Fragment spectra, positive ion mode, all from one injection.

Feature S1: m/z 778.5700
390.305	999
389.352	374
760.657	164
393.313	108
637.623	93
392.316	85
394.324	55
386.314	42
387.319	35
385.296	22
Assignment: Composition C45H81NO7P+; not identified further. A better scan would help confirm this. It comes off at 2835 s.

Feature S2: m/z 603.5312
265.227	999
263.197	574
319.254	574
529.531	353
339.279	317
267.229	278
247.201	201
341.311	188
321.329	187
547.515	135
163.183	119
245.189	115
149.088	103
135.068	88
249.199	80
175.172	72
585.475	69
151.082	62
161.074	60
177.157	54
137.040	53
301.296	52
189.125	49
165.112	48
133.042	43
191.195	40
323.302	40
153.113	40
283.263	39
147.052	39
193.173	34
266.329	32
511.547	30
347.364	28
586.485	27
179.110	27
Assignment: Composition C39H71O4+; not identified further. A better scan would help confirm this. Some main peaks are unassigned, so the spectrum may be mixed. It comes off at 2822 s.

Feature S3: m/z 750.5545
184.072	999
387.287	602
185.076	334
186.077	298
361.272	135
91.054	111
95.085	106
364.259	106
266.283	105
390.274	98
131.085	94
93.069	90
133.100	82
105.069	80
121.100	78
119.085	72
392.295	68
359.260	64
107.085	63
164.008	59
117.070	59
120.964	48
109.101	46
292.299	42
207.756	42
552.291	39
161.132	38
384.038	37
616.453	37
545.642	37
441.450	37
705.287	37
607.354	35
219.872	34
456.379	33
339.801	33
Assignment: Small ions: 133.100 C10H13+, 131.085 C10H11+, 121.100 C9H13+, 119.085 C9H11+, 107.085 C8H11+, 105.069 C8H9+, 95.085 C7H11+, 93.069 C7H9+, 91.054 C7H7+. It comes off at 2903 s.

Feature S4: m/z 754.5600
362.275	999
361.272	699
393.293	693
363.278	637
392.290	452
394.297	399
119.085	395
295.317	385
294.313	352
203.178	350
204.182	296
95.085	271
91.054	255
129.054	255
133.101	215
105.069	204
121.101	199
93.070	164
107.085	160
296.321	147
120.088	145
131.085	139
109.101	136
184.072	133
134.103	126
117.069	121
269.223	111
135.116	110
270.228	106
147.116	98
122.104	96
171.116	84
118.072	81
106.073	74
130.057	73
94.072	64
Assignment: Small ions: 171.116 C13H15+, 147.116 C11H15+, 135.116 C10H15+, 133.101 C10H13+, 131.085 C10H11+, 129.054 C6H9O3+, 121.101 C9H13+, 119.085 C9H11+, 117.069 C9H9+, 109.101 C8H13+, 107.085 C8H11+, 105.069 C8H9+, 95.085 C7H11+, 93.070 C7H9+, 91.054 C7H7+. It comes off at 2943 s.

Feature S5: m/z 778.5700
389.303	999	C25H41O3+
386.275	699
387.281	616
184.072	541	C5H15NO4P+
415.318	479	C27H43O3+
385.272	393	C25H37O3+
93.069	286	C7H9+
390.274	277	C20H41NO4P+
392.290	250	C20H43NO4P+
95.085	246	C7H11+
393.294	241
294.314	206	C20H40N+
119.085	204	C9H11+
107.085	200	C8H11+
91.054	181	C7H7+
105.069	179	C8H9+
121.101	179	C9H13+
364.259	163	C18H39NO4P+
133.101	161	C10H13+
295.317	152
131.085	131	C10H11+
292.299	127	C20H38N+
394.297	114
109.101	106	C8H13+
145.100	102	C11H13+
135.116	98	C10H15+
147.116	97	C11H15+
117.069	89	C9H9+
361.271	84	C23H37O3+
185.076	84
159.116	82	C12H15+
186.077	78
637.552	76	C43H73O3+
266.284	71	C18H36N+
173.132	67	C13H17+
171.116	53	C13H15+
Assignment: Ion formula probably C45H81NO7P+. It comes off at 2900 s.

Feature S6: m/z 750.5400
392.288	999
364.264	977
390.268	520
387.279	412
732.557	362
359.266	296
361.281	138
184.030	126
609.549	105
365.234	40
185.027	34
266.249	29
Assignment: Composition C43H77NO7P+; not identified further. It comes off at 2778 s.

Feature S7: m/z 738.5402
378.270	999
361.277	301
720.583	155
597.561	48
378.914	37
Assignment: Ion formula probably C42H77NO7P+. It comes off at 2816 s.

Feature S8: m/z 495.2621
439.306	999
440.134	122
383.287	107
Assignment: Composition C30H40O4P+; not identified further. A better scan would help confirm this. Some main peaks are unassigned, so the spectrum may be mixed. It comes off at 2838 s.

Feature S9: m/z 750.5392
392.280	999	C23H38NO4+
364.275	664
359.263	294
732.563	291
387.296	270
390.298	269	C24H40NO3+
361.263	72
609.560	71	C42H73O2+
392.928	41
184.045	22
Assignment: Ion formula probably C43H77NO7P+. A better scan would help confirm this. It comes off at 2712 s.

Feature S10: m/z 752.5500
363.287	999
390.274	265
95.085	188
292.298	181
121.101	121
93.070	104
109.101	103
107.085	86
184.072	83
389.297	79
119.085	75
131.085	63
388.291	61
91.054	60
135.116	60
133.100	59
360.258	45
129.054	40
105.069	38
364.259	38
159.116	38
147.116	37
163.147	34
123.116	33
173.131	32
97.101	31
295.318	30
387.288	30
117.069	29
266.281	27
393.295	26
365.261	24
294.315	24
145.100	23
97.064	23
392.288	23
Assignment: Small ions: 135.116 C10H15+, 133.100 C10H13+, 131.085 C10H11+, 121.101 C9H13+, 119.085 C9H11+, 109.101 C8H13+, 107.085 C8H11+, 95.085 C7H11+, 93.070 C7H9+, 91.054 C7H7+. It comes off at 2762 s.

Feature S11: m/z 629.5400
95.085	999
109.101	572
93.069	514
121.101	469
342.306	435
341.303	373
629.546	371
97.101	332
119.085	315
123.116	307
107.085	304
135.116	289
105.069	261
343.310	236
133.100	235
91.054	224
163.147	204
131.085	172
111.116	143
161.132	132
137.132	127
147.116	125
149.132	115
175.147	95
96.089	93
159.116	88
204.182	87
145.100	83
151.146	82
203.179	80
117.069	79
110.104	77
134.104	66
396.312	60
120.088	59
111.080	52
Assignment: Small ions: 163.147 C12H19+, 161.132 C12H17+, 159.116 C12H15+, 149.132 C11H17+, 147.116 C11H15+, 137.132 C10H17+, 135.116 C10H15+, 133.100 C10H13+, 131.085 C10H11+, 123.116 C9H15+, 121.101 C9H13+, 119.085 C9H11+, 117.069 C9H9+, 111.116 C8H15+, 111.080 C7H11O+, 109.101 C8H13+, 107.085 C8H11+, 105.069 C8H9+, 97.101 C7H13+, 95.085 C7H11+, 93.069 C7H9+, 91.054 C7H7+. Candidate ion formulas, none certain: C36H73N2O6+ (score 0.12, explains 94%). It comes off at 2769 s.

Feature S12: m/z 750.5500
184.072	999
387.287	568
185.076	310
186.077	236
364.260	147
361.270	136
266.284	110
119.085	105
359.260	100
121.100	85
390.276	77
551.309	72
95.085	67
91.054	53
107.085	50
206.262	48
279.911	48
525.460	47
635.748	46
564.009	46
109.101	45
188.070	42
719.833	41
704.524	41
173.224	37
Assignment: Small ions: 121.100 C9H13+, 119.085 C9H11+, 107.085 C8H11+, 95.085 C7H11+, 91.054 C7H7+. It comes off at 2841 s.

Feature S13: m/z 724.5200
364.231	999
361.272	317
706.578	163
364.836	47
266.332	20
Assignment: Ion formula probably C41H75NO7P+. It comes off at 2761 s.

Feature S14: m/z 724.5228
364.213	999	C21H33O3P+•
681.506	383	C39H72NO6P+•
361.247	304
706.557	165
364.871	47
386.227	33
583.511	31
665.496	24
Assignment: Likely formula C41H74NO7P ([M+H]+, ion C41H75NO7P+). Likely class: Glycerophospholipids. A better scan would help confirm this. It comes off at 2893 s.

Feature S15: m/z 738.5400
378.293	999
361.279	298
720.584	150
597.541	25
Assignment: Composition C42H77NO7P+; not identified further. A better scan would help confirm this. It comes off at 2751 s.

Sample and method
Species: Homo sapiens
Mass spectrometer: LTQ Orbitrap Velos
Preparation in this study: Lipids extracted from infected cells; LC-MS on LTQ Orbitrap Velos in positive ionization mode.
This injection: treatment: icSARS-CoV infection; dose: MOI 5; method: lipidomics, positive ionization, LTQ Orbitrap Velos; time: 0 h post-infection; strain: 2B4; material: cells
Project: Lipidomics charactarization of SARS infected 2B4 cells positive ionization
